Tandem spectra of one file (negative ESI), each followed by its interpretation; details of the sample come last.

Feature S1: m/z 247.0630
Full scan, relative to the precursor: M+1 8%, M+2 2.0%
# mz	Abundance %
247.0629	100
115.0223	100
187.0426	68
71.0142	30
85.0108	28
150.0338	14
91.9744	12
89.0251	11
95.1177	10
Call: Neutral losses: C2H4O2 to 187.0426, C5H8O4 to 115.0223, C6H10O5 to 85.0108. No formula scored well. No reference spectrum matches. Observed at 3.8 min. Collision energy 53.

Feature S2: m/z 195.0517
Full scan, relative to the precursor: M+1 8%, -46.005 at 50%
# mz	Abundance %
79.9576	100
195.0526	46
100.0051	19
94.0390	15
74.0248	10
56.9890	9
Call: Best ion formula, uncertain: C6H12NO4S-. What was isolated is the M+1 isotope of that ion. Estimated probability 0.75. Observed at 3.8 min. Collision energy 53.

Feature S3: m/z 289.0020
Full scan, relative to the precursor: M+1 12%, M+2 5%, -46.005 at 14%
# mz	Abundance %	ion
91.9745	100
150.0330	97	C8H6O3-•
245.0128	95	C9H9O6S- (loss of CO2)
244.2673	69
89.9389	51
Call: Best ion formula, uncertain: C10H9O8S-. This ion alone may not settle the call. Estimated probability 0.82. Observed at 3.8 min. Collision energy 53.

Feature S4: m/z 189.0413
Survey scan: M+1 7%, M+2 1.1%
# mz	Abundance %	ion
129.0208	100
99.0099	47	C4H3O3- (loss of C3H6O3)
189.0414	39	precursor
174.0180	23	C6H6O6-•
68.9983	17	C3HO2-
71.0140	10	C3H3O2-
86.0016	10
58.0060	6
73.0298	5	C3H5O2-
98.0019	5
Call: Ion formula C7H9O6-; adduct and structure open. Estimated probability 0.91. Observed at 3.8 min. Collision energy 53.

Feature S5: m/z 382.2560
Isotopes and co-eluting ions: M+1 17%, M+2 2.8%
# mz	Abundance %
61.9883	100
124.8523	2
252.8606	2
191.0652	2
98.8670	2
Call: No formula scored well. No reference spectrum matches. Observed at 3.8 min. Collision energy 53.

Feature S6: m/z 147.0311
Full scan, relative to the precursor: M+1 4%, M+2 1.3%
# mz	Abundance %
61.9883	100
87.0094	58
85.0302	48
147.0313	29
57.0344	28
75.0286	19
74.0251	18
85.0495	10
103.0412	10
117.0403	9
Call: Neutral losses: C2H4O2 to 87.0094. No formula scored well. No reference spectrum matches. Observed at 3.8 min. Collision energy 53.

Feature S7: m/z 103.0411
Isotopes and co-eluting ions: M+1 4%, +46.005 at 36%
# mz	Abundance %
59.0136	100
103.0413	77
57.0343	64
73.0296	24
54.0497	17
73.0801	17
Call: No formula scored well. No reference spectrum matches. Observed at 3.8 min. Collision energy 53.

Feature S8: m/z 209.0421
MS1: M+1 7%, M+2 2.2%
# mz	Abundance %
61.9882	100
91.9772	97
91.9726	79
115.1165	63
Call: Likely inorganic or metal-containing ion. Estimated probability 0.65. Observed at 3.8 min. Collision energy 53.

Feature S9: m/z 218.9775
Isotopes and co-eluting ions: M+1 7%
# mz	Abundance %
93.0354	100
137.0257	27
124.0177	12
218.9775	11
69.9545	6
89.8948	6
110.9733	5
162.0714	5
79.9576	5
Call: Best ion formula, uncertain: C7H5O6S-. What was isolated is the M+2 isotope of that ion. Estimated probability 0.56. Observed at 3.9 min. Collision energy 53.

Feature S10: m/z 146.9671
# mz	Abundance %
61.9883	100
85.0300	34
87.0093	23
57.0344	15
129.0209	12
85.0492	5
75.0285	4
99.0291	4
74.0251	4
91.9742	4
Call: No formula scored well. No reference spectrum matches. The spectrum may be mixed. Observed at 3.9 min. Collision energy 53.

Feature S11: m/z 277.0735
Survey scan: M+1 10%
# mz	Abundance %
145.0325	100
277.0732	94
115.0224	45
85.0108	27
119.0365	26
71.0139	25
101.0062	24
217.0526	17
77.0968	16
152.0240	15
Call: Neutral losses: C2H4O2 to 217.0526, C5H8O4 to 145.0325, C6H10O5 to 115.0224. No formula scored well. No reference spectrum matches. Observed at 3.9 min. Collision energy 53.

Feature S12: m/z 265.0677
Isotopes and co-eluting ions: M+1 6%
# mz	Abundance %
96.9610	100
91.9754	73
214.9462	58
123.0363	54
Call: Best ion formula, uncertain: C8H13N2O8-. A better scan would help confirm this. Much of the strong signal is not assigned to this ion. Observed at 3.9 min. Collision energy 53.

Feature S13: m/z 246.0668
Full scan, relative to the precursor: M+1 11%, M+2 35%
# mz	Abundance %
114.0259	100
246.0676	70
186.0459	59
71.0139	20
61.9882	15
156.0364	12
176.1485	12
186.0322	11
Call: Neutral losses: C2H4O2 to 186.0459, C5H8O4 to 114.0259. No formula scored well. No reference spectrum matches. Observed at 4.0 min. Collision energy 53.

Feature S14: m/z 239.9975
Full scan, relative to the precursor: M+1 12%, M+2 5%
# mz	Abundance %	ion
160.0415	100	C9H6NO2- (loss of SO3)
132.0469	63	C8H6NO-
239.9978	11	precursor
91.9774	9
91.9724	7
217.7870	6
201.9409	5
116.9622	5
Call: Best ion formula, uncertain: C9H6NO5S-. Estimated probability 0.74. Observed at 4.0 min. Collision energy 53.

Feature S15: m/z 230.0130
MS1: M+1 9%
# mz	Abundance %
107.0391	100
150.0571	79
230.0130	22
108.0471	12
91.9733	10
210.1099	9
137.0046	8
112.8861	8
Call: Ion formula C8H8NO5S-; adduct and structure open. A better scan would help confirm this. Observed at 4.0 min. Collision energy 53.

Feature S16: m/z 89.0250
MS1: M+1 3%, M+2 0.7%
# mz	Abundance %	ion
89.0252	100	precursor
71.0139	4	C3H3O2- (loss of H2O)
87.0093	2
72.9933	1	C2HO3- (loss of CH4)
Call: Likely formula C3H6O3 ([M-H]-, ion C3H5O3-). Estimated probability 0.84. Observed at 4.0 min. Collision energy 53.
Chance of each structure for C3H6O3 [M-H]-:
  Lactic acid, CC(O)C(=O)O (12%)
  1,1-dihydroxypropan-2-one, CC(=O)C(O)O (8%)
  Dihydroxyacetone, O=C(CO)CO (6%)
  prop-2-ene-1,1,2-triol, C=C(O)C(O)O (5%)
  3,3-dihydroxypropanal, O=CCC(O)O (4%)
  other (65%)

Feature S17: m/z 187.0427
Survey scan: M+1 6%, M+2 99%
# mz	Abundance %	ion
115.0222	100	C5H7OS- (loss of C3H4O2)
187.0427	64	precursor
71.0138	5	C3H3O2-
160.9117	2
179.1931	2
91.9742	2
Call: Likely formula C8H12O3S ([M-H]-, ion C8H11O3S-). A better scan would help confirm this. Estimated probability 0.74. Observed at 4.0 min. Collision energy 53.

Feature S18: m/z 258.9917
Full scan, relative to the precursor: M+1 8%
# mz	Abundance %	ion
135.0465	100	C8H7O2-
179.0358	34	C9H7O4- (loss of SO3)
134.0388	32
258.9922	14	precursor
91.9744	10
256.0215	7
156.2038	6
57.0667	5
60.0506	5
Call: Best ion formula, uncertain: C9H7O7S-. The call may need more than this one scan. Estimated probability 0.74. Observed at 4.0 min. Collision energy 53.
Chance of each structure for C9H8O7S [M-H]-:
  caffeic acid 3-sulfate, O=C(O)C=Cc1ccc(O)c(OS(=O)(=O)O)c1 (8%)
  Caffeic acid 4-O-sulfate, O=C(O)C=Cc1ccc(OS(=O)(=O)O)c(O)c1 (7%)
  other (85%)

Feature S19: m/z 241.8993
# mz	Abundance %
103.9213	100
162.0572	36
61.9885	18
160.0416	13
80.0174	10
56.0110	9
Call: Likely inorganic or metal-containing ion. A better scan would help confirm this. Estimated probability 0.78. Observed at 4.0 min. Collision energy 53.

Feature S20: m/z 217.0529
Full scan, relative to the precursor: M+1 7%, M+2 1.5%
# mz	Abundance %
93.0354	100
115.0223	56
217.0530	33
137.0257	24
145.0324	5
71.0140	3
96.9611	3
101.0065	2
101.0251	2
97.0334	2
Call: Formula candidates: C9H13O4S- (66% of fragment height). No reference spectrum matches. Observed at 4.1 min. Collision energy 53.

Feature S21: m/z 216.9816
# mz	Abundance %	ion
93.0354	100	C6H5O-
115.0222	76
137.0255	24	C7H5O3- (loss of SO3)
96.9610	4	HO4S-
65.0397	4	C5H5-
145.0323	4
101.0059	4
216.9824	3	precursor
61.0101	3
174.9168	3
Call: Best ion formula, uncertain: C7H5O6S-. Estimated probability 0.82. The spectrum may be mixed. Observed at 4.1 min. Collision energy 53.

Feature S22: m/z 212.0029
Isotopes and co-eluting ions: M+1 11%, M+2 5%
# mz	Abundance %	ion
132.0468	100	C8H6NO- (loss of SO3)
79.9577	58
131.0390	47	C8H5NO-•
212.0034	38	precursor
104.0518	12	C7H6N-
80.9655	4	HO3S-
123.0468	4
66.0549	3
79.0648	3
Call: Best ion formula, uncertain: C8H6NO4S-. A better scan would help confirm this. Estimated probability 0.63. Observed at 4.1 min. Collision energy 53.

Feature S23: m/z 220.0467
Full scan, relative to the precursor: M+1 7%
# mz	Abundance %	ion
91.9723	100
114.0207	100	C4H4NO3-
86.0254	95	C3H4NO2-
104.0362	82	C3H6NO3-
72.9934	75	C2HO3-
98.9527	72
61.0529	65
Call: Best ion formula, uncertain: C7H10NO7-. A better scan would help confirm this. Estimated probability 0.71. Observed at 4.1 min. Collision energy 53.

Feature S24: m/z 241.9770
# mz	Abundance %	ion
162.0208	100
78.0352	75	C5H4N-
106.0310	38	C6H4NO-
241.9763	33	precursor
96.9610	27
103.9210	23
61.9882	15
220.2049	11
225.2096	10
183.8690	10
Call: Best ion formula, uncertain: C8H4NO6S-. Estimated probability 0.65. The spectrum may be mixed. Observed at 4.2 min. Collision energy 53.

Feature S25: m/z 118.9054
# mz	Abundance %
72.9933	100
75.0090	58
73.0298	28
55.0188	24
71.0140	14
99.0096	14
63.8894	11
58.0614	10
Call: No formula scored well. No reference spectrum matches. The spectrum may be mixed. Observed at 4.2 min. Collision energy 53.

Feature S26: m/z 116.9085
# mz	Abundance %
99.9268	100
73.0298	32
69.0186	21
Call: Likely inorganic or metal-containing ion. A better scan would help confirm this. Estimated probability 0.78. The spectrum may be mixed. Observed at 4.2 min. Collision energy 53.

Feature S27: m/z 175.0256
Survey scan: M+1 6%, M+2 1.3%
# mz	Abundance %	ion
87.0095	100	C3H3O3- (loss of C3H4O3)
69.0347	19	C4H5O-
113.0264	6
169.8300	6
54.0386	4
Call: Best ion formula, uncertain: C6H7O6-. Estimated probability 0.86. Observed at 4.3 min. Collision energy 53.

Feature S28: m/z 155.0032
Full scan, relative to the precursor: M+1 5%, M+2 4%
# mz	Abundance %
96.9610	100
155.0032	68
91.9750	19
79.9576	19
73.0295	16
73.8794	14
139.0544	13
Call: Likely inorganic or metal-containing ion. Estimated probability 0.80. Observed at 4.3 min. Collision energy 53.

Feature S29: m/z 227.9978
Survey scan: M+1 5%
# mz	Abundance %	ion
80.9655	100	HO3S-
96.9609	83	HO4S-
227.9989	14	precursor
56.0126	9
Call: Likely formula C8H7NO5S ([M-H]-, ion C8H6NO5S-). A better scan would help confirm this. Estimated probability 0.91. Observed at 4.3 min. Collision energy 53.
Chance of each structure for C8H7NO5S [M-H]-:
  3-hydroxyindolin-2-one sulfate, O=S(=O)(O)OC1C(O)=Nc2ccccc21 (49%)
  1H-indol-3-yloxy hydrogen sulfate, O=S(=O)(O)OOc1c[nH]c2ccccc12 (3%)
  other (48%)

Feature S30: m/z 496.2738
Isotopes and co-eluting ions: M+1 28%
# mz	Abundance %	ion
79.9577	100
496.2739	84	precursor
83.0995	14
80.9659	14	HO3S-
212.0084	13
67.0376	12
Call: Best ion formula, uncertain: C26H42NO6S-. Estimated probability 0.76. Observed at 4.3 min. Collision energy 53.

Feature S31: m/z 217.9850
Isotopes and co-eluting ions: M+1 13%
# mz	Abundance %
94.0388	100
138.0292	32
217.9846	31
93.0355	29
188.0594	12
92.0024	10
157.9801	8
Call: Best ion formula, uncertain: C7H5O6S-. What was isolated is the M+1 isotope of that ion. Observed at 4.4 min. Collision energy 53.

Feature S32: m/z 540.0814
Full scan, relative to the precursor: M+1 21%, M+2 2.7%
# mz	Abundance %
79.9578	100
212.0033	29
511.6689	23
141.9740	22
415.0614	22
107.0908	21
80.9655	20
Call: Likely inorganic or metal-containing ion. A better scan would help confirm this. Estimated probability 0.78. Observed at 4.4 min. Collision energy 53.

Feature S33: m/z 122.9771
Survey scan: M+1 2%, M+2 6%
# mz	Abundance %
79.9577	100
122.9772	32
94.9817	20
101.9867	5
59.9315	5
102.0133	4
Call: Likely inorganic or metal-containing ion. Estimated probability 0.65. Observed at 4.4 min. Collision energy 53.

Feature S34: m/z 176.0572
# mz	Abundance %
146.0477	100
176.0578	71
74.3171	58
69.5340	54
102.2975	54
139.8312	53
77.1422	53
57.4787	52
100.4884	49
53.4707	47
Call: Best ion formula, uncertain: C7H6N5O-. A better scan would help confirm this. Much of the strong signal is not assigned to this ion. The spectrum may be mixed. Observed at 4.5 min. Collision energy 53.

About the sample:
Source: Rattus norvegicus
MS platform: Thermo Q Exactive Orbitrap
Health: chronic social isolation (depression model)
Material: serum
Treatment: vehicle (saline)
Time: 3 weeks treatment
Sample: group: Chronic social isolation; chromatography: HILIC; SeQuant ZIC-HILIC (150 x 2.1mm,5um)
Data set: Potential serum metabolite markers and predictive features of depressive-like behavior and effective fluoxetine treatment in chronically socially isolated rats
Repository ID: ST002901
